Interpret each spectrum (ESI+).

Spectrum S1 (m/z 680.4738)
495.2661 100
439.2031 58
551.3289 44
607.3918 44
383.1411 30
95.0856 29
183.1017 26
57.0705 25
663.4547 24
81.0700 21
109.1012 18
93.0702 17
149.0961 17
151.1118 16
Best ion formula, uncertain: C36H67NNaO9+. This ion alone may not settle the call. Confidence 0.64. It comes off at 365 s.
Peak assignments: 57.0705 C4H9+; 81.0700 C6H9+; 93.0702 C7H9+; 95.0856 C7H11+; 109.1012 C8H13+; 151.1118 C10H15O+; 183.1017 C10H15O3+

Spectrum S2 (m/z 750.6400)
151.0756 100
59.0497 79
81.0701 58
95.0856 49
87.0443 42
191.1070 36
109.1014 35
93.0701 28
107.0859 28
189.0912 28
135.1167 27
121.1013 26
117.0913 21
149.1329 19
Candidate ion formulas, none certain: C49H84NO4+ (score 0.67, explains 100%). The first would be C49H80O4 as [M+NH4]+. If C49H84NO4+: main product ions: 191.1070 C12H15O2+, 189.0912 C12H13O2+, 151.0756 C9H11O2+, 149.1329 C11H17+, 135.1167 C10H15+, 117.0913 C6H13O2+, 109.1014 C8H13+, 107.0859 C8H11+, 95.0856 C7H11+, 93.0701 C7H9+, 87.0443 C4H7O2+, 81.0701 C6H9+, 59.0497 C3H7O+. It comes off at 456 s.

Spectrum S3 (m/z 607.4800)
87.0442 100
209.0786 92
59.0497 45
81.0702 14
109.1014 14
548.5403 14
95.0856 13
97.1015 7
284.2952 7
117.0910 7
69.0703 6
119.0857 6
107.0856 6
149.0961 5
Fragments with one fitting formula: 119.0857 C9H11+, 109.1014 C8H13+, 107.0856 C8H11+, 97.1015 C7H13+, 95.0856 C7H11+, 87.0442 C4H7O2+, 81.0702 C6H9+, 69.0703 C5H9+, 59.0497 C3H7O+. It comes off at 407 s.

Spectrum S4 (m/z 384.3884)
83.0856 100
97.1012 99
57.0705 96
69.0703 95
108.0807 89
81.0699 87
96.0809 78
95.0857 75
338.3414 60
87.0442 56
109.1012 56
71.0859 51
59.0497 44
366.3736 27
Fragments with one fitting formula: 109.1012 C8H13+, 108.0807 C7H10N+, 97.1012 C7H13+, 96.0809 C6H10N+, 95.0857 C7H11+, 87.0442 C4H7O2+, 83.0856 C6H11+, 81.0699 C6H9+, 71.0859 C5H11+, 69.0703 C5H9+, 59.0497 C3H7O+, 57.0705 C4H9+. It comes off at 402 s.

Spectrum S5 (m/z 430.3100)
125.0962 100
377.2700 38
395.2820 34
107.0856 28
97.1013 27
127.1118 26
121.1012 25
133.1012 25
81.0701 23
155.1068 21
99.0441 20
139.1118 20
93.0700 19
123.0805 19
Fragments with one fitting formula: 107.0856 C8H11+, 97.1013 C7H13+, 93.0700 C7H9+, 81.0701 C6H9+. It comes off at 252 s.

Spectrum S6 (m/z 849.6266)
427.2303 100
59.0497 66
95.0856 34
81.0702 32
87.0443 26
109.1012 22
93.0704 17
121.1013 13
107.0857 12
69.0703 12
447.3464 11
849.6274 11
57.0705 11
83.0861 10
Fragments with one fitting formula: 109.1012 C8H13+, 107.0857 C8H11+, 95.0856 C7H11+, 93.0704 C7H9+, 87.0443 C4H7O2+, 83.0861 C6H11+, 81.0702 C6H9+, 69.0703 C5H9+, 59.0497 C3H7O+, 57.0705 C4H9+. It comes off at 448 s.

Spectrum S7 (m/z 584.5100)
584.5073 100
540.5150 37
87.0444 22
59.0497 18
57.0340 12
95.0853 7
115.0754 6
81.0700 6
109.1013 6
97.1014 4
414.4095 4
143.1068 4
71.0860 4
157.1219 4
Fragments with one fitting formula: 109.1013 C8H13+, 97.1014 C7H13+, 95.0853 C7H11+, 87.0444 C4H7O2+, 81.0700 C6H9+, 71.0860 C5H11+, 59.0497 C3H7O+, 57.0340 C3H5O+. It comes off at 443 s.

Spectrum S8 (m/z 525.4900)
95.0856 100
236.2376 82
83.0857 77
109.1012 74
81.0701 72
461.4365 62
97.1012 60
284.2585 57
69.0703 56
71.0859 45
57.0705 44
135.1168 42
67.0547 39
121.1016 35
Fragments with one fitting formula: 135.1168 C10H15+, 109.1012 C8H13+, 97.1012 C7H13+, 95.0856 C7H11+, 83.0857 C6H11+, 81.0701 C6H9+, 71.0859 C5H11+, 69.0703 C5H9+, 67.0547 C5H7+, 57.0705 C4H9+. It comes off at 399 s.

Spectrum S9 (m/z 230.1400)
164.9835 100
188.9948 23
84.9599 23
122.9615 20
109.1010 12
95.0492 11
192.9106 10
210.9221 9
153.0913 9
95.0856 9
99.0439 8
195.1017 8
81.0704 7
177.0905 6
Best ion formula, uncertain: C11H20NO4+. A better scan would help confirm this. Much of the strong signal is not assigned to this ion. It comes off at 506 s.

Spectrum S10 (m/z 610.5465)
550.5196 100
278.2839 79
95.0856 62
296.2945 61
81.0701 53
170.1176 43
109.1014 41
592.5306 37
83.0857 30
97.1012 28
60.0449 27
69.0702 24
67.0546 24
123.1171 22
Fragments with one fitting formula: 123.1171 C9H15+, 109.1014 C8H13+, 97.1012 C7H13+, 95.0856 C7H11+, 83.0857 C6H11+, 81.0701 C6H9+, 69.0702 C5H9+, 67.0546 C5H7+, 60.0449 C2H6NO+. It comes off at 395 s.

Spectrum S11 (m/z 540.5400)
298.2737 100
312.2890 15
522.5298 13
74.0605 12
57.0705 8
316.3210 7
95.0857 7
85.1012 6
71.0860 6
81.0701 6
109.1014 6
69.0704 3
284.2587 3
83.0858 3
Losses from the precursor: H2O to 522.5298. Fragments with one fitting formula: 109.1014 C8H13+, 95.0857 C7H11+, 85.1012 C6H13+, 81.0701 C6H9+, 74.0605 C3H8NO+, 71.0860 C5H11+, 57.0705 C4H9+. It comes off at 455 s.

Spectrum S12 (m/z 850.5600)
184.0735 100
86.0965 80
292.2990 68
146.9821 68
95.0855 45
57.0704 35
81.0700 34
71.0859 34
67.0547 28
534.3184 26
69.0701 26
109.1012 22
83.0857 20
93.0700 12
Fragments with one fitting formula: 109.1012 C8H13+, 95.0855 C7H11+, 93.0700 C7H9+, 86.0965 C5H12N+, 83.0857 C6H11+, 81.0700 C6H9+, 71.0859 C5H11+, 69.0701 C5H9+, 67.0547 C5H7+, 57.0704 C4H9+. It comes off at 463 s.

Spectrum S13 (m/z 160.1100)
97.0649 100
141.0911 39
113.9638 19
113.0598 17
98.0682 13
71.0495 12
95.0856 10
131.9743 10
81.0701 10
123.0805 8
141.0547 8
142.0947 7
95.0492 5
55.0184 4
Fragments with one fitting formula: 95.0856 C7H11+, 81.0701 C6H9+, 71.0495 C4H7O+. It comes off at 45 s.

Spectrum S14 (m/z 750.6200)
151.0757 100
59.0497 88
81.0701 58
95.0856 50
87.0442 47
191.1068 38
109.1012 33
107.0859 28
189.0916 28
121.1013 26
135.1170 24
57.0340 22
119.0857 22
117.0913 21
Candidate ion formulas, none certain: C52H80NO2+ (score 0.37, explains 100%); C45H84NO7+ (score 0.13, explains 100%). Fragments with one fitting formula: 135.1170 C10H15+, 119.0857 C9H11+, 117.0913 C6H13O2+, 109.1012 C8H13+, 107.0859 C8H11+, 95.0856 C7H11+, 87.0442 C4H7O2+, 81.0701 C6H9+, 59.0497 C3H7O+, 57.0340 C3H5O+. It comes off at 451 s.

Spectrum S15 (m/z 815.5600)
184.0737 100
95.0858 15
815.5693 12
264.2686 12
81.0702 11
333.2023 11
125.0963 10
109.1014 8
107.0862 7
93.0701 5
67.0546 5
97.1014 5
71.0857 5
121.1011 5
Fragments with one fitting formula: 109.1014 C8H13+, 107.0862 C8H11+, 97.1014 C7H13+, 95.0858 C7H11+, 93.0701 C7H9+, 81.0702 C6H9+, 67.0546 C5H7+. It comes off at 401 s.

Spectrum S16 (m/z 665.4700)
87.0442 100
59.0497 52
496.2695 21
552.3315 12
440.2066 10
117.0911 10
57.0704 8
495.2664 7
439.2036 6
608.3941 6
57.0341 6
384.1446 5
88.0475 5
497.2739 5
Fragments with one fitting formula: 87.0442 C4H7O2+, 59.0497 C3H7O+, 57.0704 C4H9+, 57.0341 C3H5O+. It comes off at 361 s.

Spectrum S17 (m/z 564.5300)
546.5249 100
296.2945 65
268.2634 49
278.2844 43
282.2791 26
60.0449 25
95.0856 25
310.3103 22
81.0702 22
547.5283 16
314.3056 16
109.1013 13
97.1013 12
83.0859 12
Fragments with one fitting formula: 109.1013 C8H13+, 97.1013 C7H13+, 95.0856 C7H11+, 83.0859 C6H11+, 81.0702 C6H9+, 60.0449 C2H6NO+. It comes off at 415 s.

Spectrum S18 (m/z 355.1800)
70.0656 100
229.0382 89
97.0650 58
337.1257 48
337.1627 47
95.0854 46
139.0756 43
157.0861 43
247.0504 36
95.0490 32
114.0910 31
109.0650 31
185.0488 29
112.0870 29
Fragments with one fitting formula: 97.0650 C6H9O+, 95.0854 C7H11+, 70.0656 C4H8N+. It comes off at 83 s.

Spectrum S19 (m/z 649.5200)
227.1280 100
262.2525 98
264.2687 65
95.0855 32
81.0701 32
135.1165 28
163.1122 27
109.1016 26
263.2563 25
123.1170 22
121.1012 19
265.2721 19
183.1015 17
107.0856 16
Fragments with one fitting formula: 163.1122 C11H15O+, 135.1165 C10H15+, 123.1170 C9H15+, 109.1016 C8H13+, 107.0856 C8H11+, 95.0855 C7H11+, 81.0701 C6H9+. It comes off at 416 s.

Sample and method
Source: Homo sapiens
Acquired on: Q Exactive
Sample metadata: extract: ethanol-water (9:1); method: C18 positive ESI, Q Exactive; material: anal region; clinical group: healthy
Dataset: Amerindians UrbanizationGradient
MassIVE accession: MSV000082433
